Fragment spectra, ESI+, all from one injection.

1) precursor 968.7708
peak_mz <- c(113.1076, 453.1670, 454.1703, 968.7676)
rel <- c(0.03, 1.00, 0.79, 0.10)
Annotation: Tentative composition C63H102NO6+. This spectrum alone may not be enough to confirm it. Energy setting: 25.

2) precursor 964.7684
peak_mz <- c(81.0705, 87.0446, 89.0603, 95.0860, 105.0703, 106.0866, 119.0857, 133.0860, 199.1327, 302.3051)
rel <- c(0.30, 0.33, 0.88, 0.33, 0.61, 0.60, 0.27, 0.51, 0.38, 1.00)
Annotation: Fragments with one fitting formula: 106.0866 C4H12NO2+, 105.0703 C8H9+, 95.0860 C7H11+, 89.0603 C4H9O2+, 87.0446 C4H7O2+, 81.0705 C6H9+. Energy setting: 25.

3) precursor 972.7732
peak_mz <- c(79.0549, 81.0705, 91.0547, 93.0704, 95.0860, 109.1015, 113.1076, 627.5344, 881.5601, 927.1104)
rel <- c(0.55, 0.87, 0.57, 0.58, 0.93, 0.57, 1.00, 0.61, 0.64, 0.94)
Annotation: Fragments with one fitting formula: 109.1015 C8H13+, 95.0860 C7H11+, 93.0704 C7H9+, 91.0547 C7H7+, 81.0705 C6H9+, 79.0549 C6H7+. Energy setting: 25.

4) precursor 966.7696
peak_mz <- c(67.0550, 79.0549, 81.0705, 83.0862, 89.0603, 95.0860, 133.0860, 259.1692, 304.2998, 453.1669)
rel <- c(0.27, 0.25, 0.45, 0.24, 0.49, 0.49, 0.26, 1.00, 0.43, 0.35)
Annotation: Fragments with one fitting formula: 95.0860 C7H11+, 89.0603 C4H9O2+, 83.0862 C6H11+, 81.0705 C6H9+, 79.0549 C6H7+, 67.0550 C5H7+. Energy setting: 25.

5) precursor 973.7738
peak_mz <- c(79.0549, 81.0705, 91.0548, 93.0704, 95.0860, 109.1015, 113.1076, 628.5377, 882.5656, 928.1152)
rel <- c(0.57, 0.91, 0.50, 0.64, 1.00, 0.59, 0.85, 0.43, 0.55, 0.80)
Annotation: Fragments with one fitting formula: 109.1015 C8H13+, 95.0860 C7H11+, 93.0704 C7H9+, 91.0548 C7H7+, 81.0705 C6H9+, 79.0549 C6H7+. Energy setting: 25.

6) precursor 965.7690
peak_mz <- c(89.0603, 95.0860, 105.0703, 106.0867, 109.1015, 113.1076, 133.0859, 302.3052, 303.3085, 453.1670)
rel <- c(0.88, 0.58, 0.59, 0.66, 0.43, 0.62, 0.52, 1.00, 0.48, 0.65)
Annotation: Fragments with one fitting formula: 109.1015 C8H13+, 106.0867 C4H12NO2+, 105.0703 C8H9+, 95.0860 C7H11+, 89.0603 C4H9O2+. Energy setting: 25.

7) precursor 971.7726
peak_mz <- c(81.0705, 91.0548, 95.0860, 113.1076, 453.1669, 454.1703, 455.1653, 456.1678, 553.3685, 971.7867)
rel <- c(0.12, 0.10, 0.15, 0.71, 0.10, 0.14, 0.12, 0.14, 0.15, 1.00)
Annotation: Fragments with one fitting formula: 95.0860 C7H11+, 91.0548 C7H7+, 81.0705 C6H9+. Energy setting: 25.

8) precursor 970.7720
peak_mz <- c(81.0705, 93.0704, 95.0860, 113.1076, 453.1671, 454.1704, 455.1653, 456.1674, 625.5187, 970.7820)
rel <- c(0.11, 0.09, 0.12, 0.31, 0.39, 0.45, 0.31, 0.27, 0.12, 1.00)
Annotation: Fragments with one fitting formula: 95.0860 C7H11+, 93.0704 C7H9+, 81.0705 C6H9+. Energy setting: 25.

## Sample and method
Organism or sample type: Mus musculus
Instrument: Thermo Q Exactive Plus Orbitrap
Treatment: 500 nm polystyrene microplastic
Dose: 100 mg/kg body weight weekly
Material: liver
Time: 12 weeks
Sample: sample source: Liver; chromatography: None (Direct infusion)
Study: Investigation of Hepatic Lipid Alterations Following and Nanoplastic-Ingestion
